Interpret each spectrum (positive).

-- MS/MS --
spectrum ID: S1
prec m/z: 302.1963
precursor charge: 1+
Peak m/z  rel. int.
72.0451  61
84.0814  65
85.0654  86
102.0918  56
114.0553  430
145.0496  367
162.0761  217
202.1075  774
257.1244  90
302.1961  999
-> [M+H]+ of C15H27NO5, probably CC1(C)CC(O)CC(C)(C)N1CCOC(=O)CCC(=O)O. (p = 0.71). Elutes at 3.8 min.
Chance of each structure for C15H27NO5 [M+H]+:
- 0.71 CC1(C)CC(O)CC(C)(C)N1CCOC(=O)CCC(=O)O
- 0.29 other
Peak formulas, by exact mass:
- 72.0451: C3H6NO+
- 84.0814: C5H10N+ tetrahydropyridinium (piperidine type)
- 85.0654: C5H9O+
- 102.0918: C5H12NO+
- 114.0553: C5H8NO2+
- 145.0496: C6H9O4+
- 162.0761: C6H12NO4+
- 202.1075: C9H16NO4+
- 302.1961: C15H28NO5+ precursor

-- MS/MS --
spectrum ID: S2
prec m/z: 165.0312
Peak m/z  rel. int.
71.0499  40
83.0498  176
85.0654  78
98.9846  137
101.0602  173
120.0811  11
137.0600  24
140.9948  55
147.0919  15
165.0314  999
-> Mass differences fit HPO3 to 85.0654. Formula candidates: C5H10O4P+ 0.68; C6H10ClO3+ 0.12. The first would be C5H9O4P as [M+H]+. Assuming C5H10O4P+: fragments: 98.9846 H4O4P+, 85.0654 C5H9O+, 83.0498 C5H7O+, 71.0499 C4H7O+. Elutes at 3.8 min.

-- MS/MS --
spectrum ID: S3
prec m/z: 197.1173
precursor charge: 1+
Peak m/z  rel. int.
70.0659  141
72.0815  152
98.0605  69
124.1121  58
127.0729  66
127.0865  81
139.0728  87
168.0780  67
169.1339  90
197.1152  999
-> Small ions: 127.0865 C6H11N2O+, 124.1121 C8H14N+, 72.0815 C4H10N+. Elutes at 3.9 min.

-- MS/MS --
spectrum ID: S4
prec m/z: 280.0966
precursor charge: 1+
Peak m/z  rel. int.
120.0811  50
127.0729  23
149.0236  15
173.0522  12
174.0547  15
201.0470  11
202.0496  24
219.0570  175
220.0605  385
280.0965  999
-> Likely calcium adduct ion: CaC11H18N3O3+. (p = 0.67). Elutes at 4.0 min.

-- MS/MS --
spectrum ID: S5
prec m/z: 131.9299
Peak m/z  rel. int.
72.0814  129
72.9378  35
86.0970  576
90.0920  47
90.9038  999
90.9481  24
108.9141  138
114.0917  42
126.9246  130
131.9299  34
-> Likely inorganic or metal-containing ion. (p = 0.80). Elutes at 4.0 min.

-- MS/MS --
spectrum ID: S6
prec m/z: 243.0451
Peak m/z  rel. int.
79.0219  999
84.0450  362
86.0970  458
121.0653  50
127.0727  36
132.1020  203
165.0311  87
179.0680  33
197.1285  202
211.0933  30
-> Small ions: 84.0450 C4H6NO+. Elutes at 4.0 min.

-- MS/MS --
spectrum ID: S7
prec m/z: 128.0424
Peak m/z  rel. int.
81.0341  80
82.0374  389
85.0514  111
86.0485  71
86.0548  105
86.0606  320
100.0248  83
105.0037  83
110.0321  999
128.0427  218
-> Composition C6H7O3+; not identified further. The selected precursor is its M+1 isotope peak. Elutes at 4.0 min.

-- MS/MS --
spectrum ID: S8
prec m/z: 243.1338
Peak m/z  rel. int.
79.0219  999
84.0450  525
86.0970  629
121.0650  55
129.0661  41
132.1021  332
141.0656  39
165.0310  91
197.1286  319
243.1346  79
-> Composition C11H19N2O4+; not identified further. Likely class: Carboxylic acids and derivatives. (p = 1.00). Elutes at 4.0 min.
Peak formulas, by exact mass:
- 84.0450: C4H6NO+
- 86.0970: C5H12N+
- 121.0650: C8H9O+
- 129.0661: C5H9N2O2+
- 132.1021: C6H14NO2+
- 197.1286: C10H17N2O2+ (loss of CH2O2)
- 243.1346: C11H19N2O4+ precursor

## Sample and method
Organisms in the study include: Fungi, Bacteria, Eukaryota
Preparation in this study: Sediment extracts analysed by UHPLC coupled to Q Exactive Orbitrap mass spectrometer.
This injection: method: UHPLC Q Exactive Orbitrap; material: ocean sediment
Study: Ocean Sediments
